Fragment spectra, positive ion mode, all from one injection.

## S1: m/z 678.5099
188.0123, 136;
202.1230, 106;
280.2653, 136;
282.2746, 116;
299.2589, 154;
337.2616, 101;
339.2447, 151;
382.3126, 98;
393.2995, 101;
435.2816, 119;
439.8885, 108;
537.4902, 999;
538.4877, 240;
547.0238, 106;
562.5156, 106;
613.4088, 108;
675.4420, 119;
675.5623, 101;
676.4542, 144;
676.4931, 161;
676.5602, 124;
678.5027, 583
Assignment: Precursor loses C2H8NO4P to 537.4902. No formula scored well. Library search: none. Retention time: 849 s.

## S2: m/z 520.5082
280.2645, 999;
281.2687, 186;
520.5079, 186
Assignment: Best ion formula, uncertain: C34H66NO2+. Another ion of the same compound would help confirm this. Retention time: 854 s.

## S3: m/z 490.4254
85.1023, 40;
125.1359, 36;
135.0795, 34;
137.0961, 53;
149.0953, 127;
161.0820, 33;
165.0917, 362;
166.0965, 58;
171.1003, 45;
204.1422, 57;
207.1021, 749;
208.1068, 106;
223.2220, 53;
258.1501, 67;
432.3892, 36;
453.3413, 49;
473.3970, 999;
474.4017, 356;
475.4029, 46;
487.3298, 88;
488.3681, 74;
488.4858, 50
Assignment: [M+NH4]+ of C31H52O3; a weak lead is alpha-TOCHOPHERYL ACETATE, CC(=O)Oc1c(C)c(C)c2c(c1C)CCC(C)(CCCC(C)CCCC(C)CCCC(C)C)O2 or something close to it. Another ion of the same compound would help confirm this. Confidence 0.50. Retention time: 847 s.
Peaks:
137.0961 C9H13O+
149.0953 C10H13O+
165.0917 C10H13O2+
207.1021 C12H15O3+
473.3970 C31H53O3+ (loss of NH3)

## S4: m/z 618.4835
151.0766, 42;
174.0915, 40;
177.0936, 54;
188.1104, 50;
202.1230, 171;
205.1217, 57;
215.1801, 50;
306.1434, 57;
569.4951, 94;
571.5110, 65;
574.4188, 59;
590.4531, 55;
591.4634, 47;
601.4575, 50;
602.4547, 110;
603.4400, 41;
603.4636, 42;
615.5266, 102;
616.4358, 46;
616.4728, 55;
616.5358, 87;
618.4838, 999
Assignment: Precursor loses NH3 to 601.4575, C2H4 to 590.4531. No formula scored well. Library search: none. Retention time: 844 s.

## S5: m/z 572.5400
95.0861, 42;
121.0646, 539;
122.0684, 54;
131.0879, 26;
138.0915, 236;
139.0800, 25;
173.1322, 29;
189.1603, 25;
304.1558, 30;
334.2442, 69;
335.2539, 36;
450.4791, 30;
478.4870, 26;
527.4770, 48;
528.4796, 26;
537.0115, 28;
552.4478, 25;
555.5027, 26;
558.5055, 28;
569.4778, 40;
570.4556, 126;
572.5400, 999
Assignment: Likely N-[2-(4-hydroxyphenyl)ethyl]triacontanamide, CCCCCCCCCCCCCCCCCCCCCCCCCCCCCC(=O)NCCc1ccc(O)cc1 or a close isomer (C38H69NO2, [M+H]+). Class: Phenols. Confidence 0.75. Retention time: 844 s.
Peaks:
95.0861 C7H11+
121.0646 C8H9O+
138.0915 C8H12NO+
173.1322 C13H17+
572.5400 C38H70NO2+ (precursor)

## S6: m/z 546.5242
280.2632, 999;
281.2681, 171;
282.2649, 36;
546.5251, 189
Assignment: Ranked ion formulas (unconfirmed): C36H68NO2+ (score 0.55, explains 34%). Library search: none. Retention time: 855 s.

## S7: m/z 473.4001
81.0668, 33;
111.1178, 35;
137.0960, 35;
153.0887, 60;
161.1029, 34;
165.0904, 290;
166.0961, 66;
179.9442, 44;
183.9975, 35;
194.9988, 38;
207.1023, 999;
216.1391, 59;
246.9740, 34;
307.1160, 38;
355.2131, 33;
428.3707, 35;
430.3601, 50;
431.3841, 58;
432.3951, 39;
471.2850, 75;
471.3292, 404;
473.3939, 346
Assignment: [M+H]+ of C31H52O3; a weak lead is alpha-TOCHOPHERYL ACETATE, CC(=O)Oc1c(C)c(C)c2c(c1C)CCC(C)(CCCC(C)CCCC(C)CCCC(C)C)O2 or something close to it. Class: Prenol lipids. Confidence 0.61. Retention time: 847 s.
Peaks:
165.0904 C10H13O2+
207.1023 C12H15O3+
473.3939 C31H53O3+ (precursor)
Chance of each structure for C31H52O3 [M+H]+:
0.61 alpha-TOCHOPHERYL ACETATE, CC(=O)Oc1c(C)c(C)c2c(c1C)CCC(C)(CCCC(C)CCCC(C)CCCC(C)C)O2
0.05 CC(=O)Oc1c(C)c(C)c2c(c1C)CCC(C)(CCCCC(C)CCCC(C)CCC(C)C)O2
0.34 none of these

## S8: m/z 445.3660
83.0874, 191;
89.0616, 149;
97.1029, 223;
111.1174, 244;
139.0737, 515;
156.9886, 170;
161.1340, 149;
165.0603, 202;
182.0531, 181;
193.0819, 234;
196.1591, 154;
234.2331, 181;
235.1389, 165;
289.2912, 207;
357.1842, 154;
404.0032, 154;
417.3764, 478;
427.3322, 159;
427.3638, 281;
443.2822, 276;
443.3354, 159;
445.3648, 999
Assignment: No formula scored well. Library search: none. Retention time: 853 s.

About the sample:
Source: Mus musculus
Mass spectrometer: Bruker impact HD (Q-TOF)
Preparation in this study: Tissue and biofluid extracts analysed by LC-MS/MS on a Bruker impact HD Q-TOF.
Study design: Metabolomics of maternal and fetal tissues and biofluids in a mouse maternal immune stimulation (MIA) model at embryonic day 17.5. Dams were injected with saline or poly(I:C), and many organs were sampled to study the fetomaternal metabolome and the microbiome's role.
Time: embryonic day 17.5
Title: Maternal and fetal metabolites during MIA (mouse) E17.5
Tags: Microbiome, pregnancy, fetomaternal
